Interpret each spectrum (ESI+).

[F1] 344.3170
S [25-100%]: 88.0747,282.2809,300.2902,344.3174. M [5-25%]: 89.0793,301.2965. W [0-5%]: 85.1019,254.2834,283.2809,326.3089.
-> Ion C20H42NO3+, likely [M+H]+ of C20H41NO3; structure open. Elutes at 5.5 min.
Structure candidates for C20H41NO3 [M+H]+, most likely first: 4-(hydroxymethyl)-2-methyl-6-tetradecyl-1,3-oxazinan-5-ol, CCCCCCCCCCCCCCC1OC(C)NC(CO)C1O: 0.10; something else: 0.90
Peaks: 282.2809 C18H36NO+ loss of C2H6O2; 300.2902 C18H38NO2+ loss of C2H4O; 344.3174 precursor

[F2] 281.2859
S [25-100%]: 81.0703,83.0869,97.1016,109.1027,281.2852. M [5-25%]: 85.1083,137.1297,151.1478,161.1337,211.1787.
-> Best ion formula, uncertain: C19H37O+. Elutes at 5.6 min.
Peaks: 81.0703 C6H9+; 83.0869 C6H11+; 97.1016 C7H13+; 109.1027 C8H13+; 151.1478 C11H19+; 281.2852 precursor

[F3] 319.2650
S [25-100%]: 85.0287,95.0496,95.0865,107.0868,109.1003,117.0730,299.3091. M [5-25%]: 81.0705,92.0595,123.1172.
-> Fragments with one fitting formula: 107.0868 C8H11+, 95.0865 C7H11+, 81.0705 C6H9+. Elutes at 5.8 min.

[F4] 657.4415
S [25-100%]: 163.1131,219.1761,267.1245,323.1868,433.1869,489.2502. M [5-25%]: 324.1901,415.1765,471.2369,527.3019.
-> [M+H]+ of C39H60O8; best candidate, uncertain: CC(C)(C)c1cc(CCC(=O)OCC(CO)(CO)COC(=O)CCc2cc(C(C)(C)C)c(O)c(C(C)(C)C)c2)cc(C(C)(C)C)c1O. Elutes at 6.0 min.
Structure candidates for C39H60O8 [M+H]+, most likely first: CC(C)(C)c1cc(CCC(=O)OCC(CO)(CO)COC(=O)CCc2cc(C(C)(C)C)c(O)c(C(C)(C)C)c2)cc(C(C)(C)C)c1O: 0.63; CC(C)(C)c1cc(CCC(=O)OCC(C)(COC(=O)CCc2cc(C(C)(C)C)c(O)c(C(C)(C)C)c2)C(O)O)cc(C(C)(C)C)c1O: 0.07; something else: 0.30
Peaks: 163.1131 C11H15O+; 219.1761 C15H23O+; 267.1245 C14H19O5+; 323.1868 C18H27O5+; 415.1765 C23H27O7+; 433.1869 C23H29O8+; 471.2369 C27H35O7+; 489.2502 C27H37O8+; 527.3019 C31H43O7+

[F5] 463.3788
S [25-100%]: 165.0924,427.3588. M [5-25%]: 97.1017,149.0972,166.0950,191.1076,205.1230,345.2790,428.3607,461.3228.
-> Tentatively Cc1c(C)c2c(c(C)c1O)CCC(C)(CCCC(C)CCCC(C)(O)CCCC(C)(C)O)O2 or a related isomer (C29H50O4, [M+H]+). Elutes at 6.0 min.
Structure candidates for C29H50O4 [M+H]+, most likely first: Cc1c(C)c2c(c(C)c1O)CCC(C)(CCCC(C)CCCC(C)(O)CCCC(C)(C)O)O2: 0.37; CC1=C(C)C(=O)C(CCC(C)(O)CCCC(C)CCCC(C)CCCC(C)(C)O)=C(C)C1=O: 0.10; Cc1c(C)c2c(c(C)c1O)CCC(C)(CCCC(C)CC(O)CC(C)CCCC(C)(C)O)O2: 0.09; Cc1c(C)c2c(c(C)c1O)CC(O)C(C)(CCCC(C)CCCC(C)CCCC(C)CO)O2 (in silico): 0.04; something else: 0.40
Peaks: 97.1017 C7H13+; 149.0972 C10H13O+; 165.0924 C10H13O2+; 191.1076 C12H15O2+; 205.1230 C13H17O2+; 345.2790 C23H37O2+; 427.3588 C29H47O2+ loss of 2 H2O

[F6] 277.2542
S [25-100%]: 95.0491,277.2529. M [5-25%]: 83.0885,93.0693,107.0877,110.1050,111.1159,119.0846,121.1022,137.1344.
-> Best ion formula, uncertain: C19H33O+. Elutes at 6.0 min.
Peaks: 93.0693 C7H9+; 95.0491 C6H7O+; 121.1022 C9H13+; 137.1344 C10H17+; 277.2529 precursor

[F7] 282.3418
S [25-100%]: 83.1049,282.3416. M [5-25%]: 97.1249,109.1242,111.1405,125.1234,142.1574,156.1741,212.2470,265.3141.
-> Precursor loses NH3 to 265.3141. Elutes at 6.0 min.

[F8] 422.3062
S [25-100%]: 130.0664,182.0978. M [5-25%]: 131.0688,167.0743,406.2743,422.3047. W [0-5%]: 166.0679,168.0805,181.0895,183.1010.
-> Ion C28H40NO2+, likely [M+H]+ of C28H39NO2; structure open. Elutes at 6.2 min.
Peaks: 130.0664 C9H8N+; 182.0978 C13H12N+; 406.2743 C27H36NO2+ loss of CH4; 422.3047 precursor

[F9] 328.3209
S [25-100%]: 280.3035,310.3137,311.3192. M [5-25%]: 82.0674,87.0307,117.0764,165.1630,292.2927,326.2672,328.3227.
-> Best ion formula, uncertain: C20H42NO2+. Elutes at 6.3 min.
Structure candidates for C20H41NO2 [M+H]+, most likely first: N,N-Dimethylsphingosine, CCCCCCCCCCCCCC=CC(O)C(CO)N(C)C: 0.14; 6-(tetradecylamino)hexanoic acid, CCCCCCCCCCCCCCNCCCCCC(=O)O: 0.08; 2-(methylamino)nonadec-4-ene-1,3-diol, CCCCCCCCCCCCCCC=CC(O)C(CO)NC: 0.05; something else: 0.73
Peaks: 280.3035 C19H38N+ loss of CH4O2; 310.3137 C20H40NO+ loss of H2O; 328.3227 precursor

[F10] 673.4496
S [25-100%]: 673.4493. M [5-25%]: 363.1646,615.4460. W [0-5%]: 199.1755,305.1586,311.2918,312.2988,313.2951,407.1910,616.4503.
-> [M+Na]+ of C34H66O11; probably CCCCCCCCCCCCCCCCCC(=O)OCCOCCOCCOCCOCCOCCOCCOCC(=O)O or a near isomer. Elutes at 6.4 min.
Structure candidates for C34H66O11 [M+Na]+, most likely first: CCCCCCCCCCCCCCCCCC(=O)OCCOCCOCCOCCOCCOCCOCCOCC(=O)O: 0.71; something else: 0.29

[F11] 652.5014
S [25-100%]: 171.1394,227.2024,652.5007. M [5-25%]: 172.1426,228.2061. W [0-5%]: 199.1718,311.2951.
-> Tentatively CCCCCCCCCCCC(=O)OCCOCCOCCOCCOCCOCCOCCOC(=O)CCCCCCC or a related isomer (C34H66O10, [M+NH4]+). Elutes at 6.6 min.
Structure candidates for C34H66O10 [M+NH4]+, most likely first: CCCCCCCCCCCC(=O)OCCOCCOCCOCCOCCOCCOCCOC(=O)CCCCCCC: 0.68; something else: 0.32
Peaks: 171.1394 C10H19O2+; 227.2024 C14H27O2+; 311.2951 C20H39O2+; 652.5007 precursor

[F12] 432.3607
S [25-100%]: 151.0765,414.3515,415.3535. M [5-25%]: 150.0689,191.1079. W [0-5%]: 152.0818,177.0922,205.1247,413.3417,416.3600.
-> Precursor loses H2O to 414.3515. Formula candidates: C26H46N3O2+ (score 0.87, explains 82%); C24H51NO3P+ (score 0.11, explains 78%). If right, neutral C26H45N3O2, [M+H]+. Assuming C26H46N3O2+: peaks explained: 414.3515 C26H44N3O+, 191.1079 C12H15O2+, 177.0922 C11H13O2+, 151.0765 C9H11O2+. Elutes at 6.7 min.

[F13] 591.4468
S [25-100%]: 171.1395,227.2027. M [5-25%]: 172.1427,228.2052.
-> [M+H]+ of C32H62O9; probably CCCCCCCCCCCC(=O)OCCOCCOCCOCCOCCOCCOC(=O)CCCCCCC or a near isomer. Elutes at 6.8 min.
Structure candidates for C32H62O9 [M+H]+, most likely first: CCCCCCCCCCCC(=O)OCCOCCOCCOCCOCCOCCOC(=O)CCCCCCC: 0.73; CCCCCCCCCCCC(=O)OCCOCCOCCOCCOCCOCCOC(=O)C(CC)CCCC: 0.03; something else: 0.24
Peaks: 171.1395 C10H19O2+; 227.2027 C14H27O2+

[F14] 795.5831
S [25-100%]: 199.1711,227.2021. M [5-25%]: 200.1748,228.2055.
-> Tentatively CCCCCCCCCCCC(=O)OCCOCCOCCOCCOCCOCCOCCOCCOCCOCCOC(=O)CCCCCCCCC or a related isomer (C42H82O13, [M+H]+). Elutes at 6.8 min.
Structure candidates for C42H82O13 [M+H]+, most likely first: CCCCCCCCCCCC(=O)OCCOCCOCCOCCOCCOCCOCCOCCOCCOCCOC(=O)CCCCCCCCC: 0.68; something else: 0.32
Peaks: 199.1711 C12H23O2+; 227.2021 C14H27O2+

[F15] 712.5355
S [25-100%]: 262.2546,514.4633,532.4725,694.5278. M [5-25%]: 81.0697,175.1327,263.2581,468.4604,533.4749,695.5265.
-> Likely the lipid HexCer 34:3;O3 (C40H73NO9, [M+H]+). Elutes at 6.9 min.
Peaks: 81.0697 C6H9+; 175.1327 C9H19O3+; 262.2546 C18H32N+; 468.4604 C33H58N+; 514.4633 C34H60NO2+; 694.5278 C40H72NO8+ loss of H2O

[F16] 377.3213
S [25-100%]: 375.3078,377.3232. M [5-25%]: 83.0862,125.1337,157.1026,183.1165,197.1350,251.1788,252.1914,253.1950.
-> Best ion formula, uncertain: C28H41+. Elutes at 6.9 min.

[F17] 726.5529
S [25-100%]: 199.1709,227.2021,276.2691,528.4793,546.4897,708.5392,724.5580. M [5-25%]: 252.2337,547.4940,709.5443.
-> Likely the lipid HexCer 35:3;O3 (C41H75NO9, [M+H]+). Elutes at 7.0 min.
Peaks: 199.1709 C12H23O2+; 227.2021 C14H27O2+; 252.2337 C16H30NO+; 276.2691 C19H34N+; 528.4793 C35H62NO2+; 546.4897 C35H64NO3+; 708.5392 C41H74NO8+ loss of H2O

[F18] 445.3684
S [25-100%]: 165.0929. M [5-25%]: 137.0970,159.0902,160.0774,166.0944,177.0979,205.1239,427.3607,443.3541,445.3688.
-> Ion C29H49O3+, likely [M+H]+ of C29H48O3; structure open. Elutes at 7.2 min.
Peaks: 137.0970 C9H13O+; 165.0929 C10H13O2+; 205.1239 C13H17O2+; 427.3607 C29H47O2+ loss of H2O; 445.3688 precursor

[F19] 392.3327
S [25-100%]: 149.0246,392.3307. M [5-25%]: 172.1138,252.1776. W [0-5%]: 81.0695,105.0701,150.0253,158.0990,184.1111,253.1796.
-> Fragments with one fitting formula: 172.1138 C12H14N+. Elutes at 7.3 min.

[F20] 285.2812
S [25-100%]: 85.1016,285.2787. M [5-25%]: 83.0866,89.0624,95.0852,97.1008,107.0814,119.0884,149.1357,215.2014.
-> Best ion formula, uncertain: C18H37O2+. Elutes at 7.3 min.

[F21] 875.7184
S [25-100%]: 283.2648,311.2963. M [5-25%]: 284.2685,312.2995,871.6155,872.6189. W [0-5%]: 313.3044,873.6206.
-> Tentatively CCCCCCCCCCCCCCCCCC(=O)OCCOCCOCCOCCOCCOCCOCCOCCOC(=O)CCCCCCCCCCCCCCC or a related isomer (C50H98O11, [M+H]+). Elutes at 7.5 min.
Structure candidates for C50H98O11 [M+H]+, most likely first: CCCCCCCCCCCCCCCCCC(=O)OCCOCCOCCOCCOCCOCCOCCOCCOC(=O)CCCCCCCCCCCCCCC: 0.40; something else: 0.60
Peaks: 283.2648 C18H35O2+; 311.2963 C20H39O2+

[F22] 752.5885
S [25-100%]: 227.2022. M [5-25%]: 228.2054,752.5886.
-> Tentatively CCCCCCCCCCCC(=O)OCCOCCOCCOCCOCCOCCOCCOCCOC(=O)CCCCCCCCCCC or a related isomer (C40H78O11, [M+NH4]+). Elutes at 7.5 min.
Structure candidates for C40H78O11 [M+NH4]+, most likely first: CCCCCCCCCCCC(=O)OCCOCCOCCOCCOCCOCCOCCOCCOC(=O)CCCCCCCCCCC: 0.68; something else: 0.32
Peaks: 227.2022 C14H27O2+; 752.5886 precursor

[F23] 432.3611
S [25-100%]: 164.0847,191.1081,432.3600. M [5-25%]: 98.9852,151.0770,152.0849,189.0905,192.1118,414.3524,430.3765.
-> Formula candidates: C26H46N3O2+ (score 0.68, explains 74%). If right, neutral C26H45N3O2, [M+H]+. Assuming C26H46N3O2+: assigned ions: 414.3524 C26H44N3O+, 191.1081 C12H15O2+, 151.0770 C9H11O2+. Elutes at 7.6 min.

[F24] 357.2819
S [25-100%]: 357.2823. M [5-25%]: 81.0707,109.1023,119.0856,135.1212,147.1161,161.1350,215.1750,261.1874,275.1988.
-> Best ion formula, uncertain: C24H37O2+. May be an in-source fragment. Elutes at 7.8 min.

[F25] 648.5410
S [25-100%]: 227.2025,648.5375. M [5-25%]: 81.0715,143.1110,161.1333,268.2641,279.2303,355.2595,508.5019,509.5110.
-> Fragments with one fitting formula: 161.1333 C12H17+, 81.0715 C6H9+. Elutes at 7.9 min.

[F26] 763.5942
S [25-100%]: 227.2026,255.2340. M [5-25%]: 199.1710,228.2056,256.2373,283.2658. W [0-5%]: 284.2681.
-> Best ion formula, uncertain: C42H83O11+. This ion alone may not settle the call. Elutes at 8.1 min.
Peaks: 199.1710 C12H23O2+; 227.2026 C14H27O2+; 255.2340 C16H31O2+; 283.2658 C18H35O2+

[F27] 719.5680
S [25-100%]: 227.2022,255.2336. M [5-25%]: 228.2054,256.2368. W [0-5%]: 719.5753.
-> Best ion formula, uncertain: C40H79O10+. This ion alone may not settle the call. Elutes at 8.1 min.
Peaks: 227.2022 C14H27O2+; 255.2336 C16H31O2+; 719.5753 precursor

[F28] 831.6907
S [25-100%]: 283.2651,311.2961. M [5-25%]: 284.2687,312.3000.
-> Best ion formula, uncertain: C48H95O10+. This ion alone may not settle the call. Elutes at 8.2 min.
Peaks: 283.2651 C18H35O2+; 311.2961 C20H39O2+

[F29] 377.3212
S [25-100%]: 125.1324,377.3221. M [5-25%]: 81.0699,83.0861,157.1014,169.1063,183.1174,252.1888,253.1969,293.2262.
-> Best ion formula, uncertain: C28H41+. Elutes at 8.3 min.
Structure candidates for C28H44O2 [M+H-2H2O]+, most likely first: 5,6-Epoxyergosterol, CC(C)C(C)C=CC(C)C1CCC2C3=CC4OC45CC(O)CCC5(C)C3CCC21C: 0.20; 1alpha-hydroxyvitamin D2, C=C1C(=CC=C2CCCC3(C)C2CCC3C(C)C=CC(C)C(C)C)CC(O)CC1O: 0.05; something else: 0.75
Peaks: 81.0699 C6H9+; 83.0861 C6H11+; 125.1324 C9H17+; 157.1014 C12H13+; 183.1174 C14H15+; 253.1969 C19H25+; 293.2262 C22H29+ loss of C6H12; 377.3221 precursor

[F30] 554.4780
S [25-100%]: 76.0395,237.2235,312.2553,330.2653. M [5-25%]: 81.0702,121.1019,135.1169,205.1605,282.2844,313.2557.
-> Tentatively CC(C)CCCCCCCCCCCC(=O)OC(CCCCCCCCCCC(C)C)CC(=O)NCC(=O)O or a related isomer (C33H63NO5, [M+H]+). Elutes at 8.6 min.
Structure candidates for C33H63NO5 [M+H]+, most likely first: Topostin B-553, CCCCCCCCCCCCCC(CC(=O)NCC(=O)O)OC(=O)CCCCCCCCCCCC(C)C: 0.17; CC(C)CCCCCCCCCCCC(=O)OC(CCCCCCCCCCC(C)C)CC(=O)NCC(=O)O: 0.14; something else: 0.69
Peaks: 76.0395 C2H6NO2+; 81.0702 C6H9+; 121.1019 C9H13+; 135.1169 C10H15+; 205.1605 C14H21O+; 237.2235 C16H29O+; 312.2553 C18H34NO3+; 330.2653 C18H36NO4+

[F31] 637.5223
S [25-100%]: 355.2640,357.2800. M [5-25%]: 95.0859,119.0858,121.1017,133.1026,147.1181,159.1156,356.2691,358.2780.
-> [M+H-H2O]+ of C42H70O5; probably CCCCCC=CCC=CCCCCCCCC(=O)OC1CCC2(C)C(CCC3C2CC(O)C2(C)C(C(C)CCC(=O)O)CCC32)C1 or a near isomer. Elutes at 8.6 min.
Structure candidates for C42H70O5 [M+H-H2O]+, most likely first: CCCCCC=CCC=CCCCCCCCC(=O)OC1CCC2(C)C(CCC3C2CC(O)C2(C)C(C(C)CCC(=O)O)CCC32)C1: 0.34; CCCCCC=CCC=CCCCCCCCC(=O)OC1CCC2(C)C(C1)CC(O)C1C2CCC2(C)C(C(C)CCC(=O)O)CCC12 (in silico): 0.07; something else: 0.59
Peaks: 95.0859 C7H11+; 119.0858 C9H11+; 121.1017 C9H13+; 133.1026 C10H13+; 147.1181 C11H15+; 355.2640 C24H35O2+; 357.2800 C24H37O2+

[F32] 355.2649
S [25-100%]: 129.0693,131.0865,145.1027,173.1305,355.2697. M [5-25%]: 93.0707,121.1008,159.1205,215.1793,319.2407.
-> Fragments with one fitting formula: 145.1027 C11H13+, 131.0865 C10H11+, 93.0707 C7H9+. Elutes at 8.6 min.

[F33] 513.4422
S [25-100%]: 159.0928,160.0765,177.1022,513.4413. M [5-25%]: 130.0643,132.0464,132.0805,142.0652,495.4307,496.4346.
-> [M+H]+ of C33H56N2O2; probably N-[2-(5-hydroxy-1H-indol-3-yl)ethyl]tricosanamide, CCCCCCCCCCCCCCCCCCCCCCC(=O)NCCc1c[nH]c2ccc(O)cc12 or a near isomer. Likely class: Indoles and derivatives. Elutes at 8.7 min.
Structure candidates for C33H56N2O2 [M+H]+, most likely first: N-[2-(5-hydroxy-1H-indol-3-yl)ethyl]tricosanamide, CCCCCCCCCCCCCCCCCCCCCCC(=O)NCCc1c[nH]c2ccc(O)cc12: 0.72; something else: 0.28
Peaks: 132.0464 C8H6NO+; 132.0805 C9H10N+; 142.0652 C10H8N+; 159.0928 C10H11N2+; 160.0765 C10H10NO+; 177.1022 C10H13N2O+; 495.4307 C33H55N2O+ loss of H2O; 513.4413 precursor

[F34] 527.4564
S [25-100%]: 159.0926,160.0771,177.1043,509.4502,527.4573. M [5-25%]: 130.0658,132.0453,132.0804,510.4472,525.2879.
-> [M+H]+ of C34H58N2O2; probably N-lignoceroyl-5-hydroxytryptamide, CCCCCCCCCCCCCCCCCCCCCCCC(=O)NCCc1c[nH]c2ccc(O)cc12 or a near isomer. Elutes at 9.0 min.
Structure candidates for C34H58N2O2 [M+H]+, most likely first: N-lignoceroyl-5-hydroxytryptamide, CCCCCCCCCCCCCCCCCCCCCCCC(=O)NCCc1c[nH]c2ccc(O)cc12: 0.77; something else: 0.23
Peaks: 130.0658 C9H8N+; 132.0453 C8H6NO+; 132.0804 C9H10N+; 159.0926 C10H11N2+; 160.0771 C10H10NO+; 177.1043 C10H13N2O+; 509.4502 C34H57N2O+ loss of H2O; 527.4573 precursor

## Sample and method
Species: Homo sapiens
MS platform: maXis
Extract: 90% ethanol
Material: feces (swab extract)
Title: AMG 500 09202016
Tags: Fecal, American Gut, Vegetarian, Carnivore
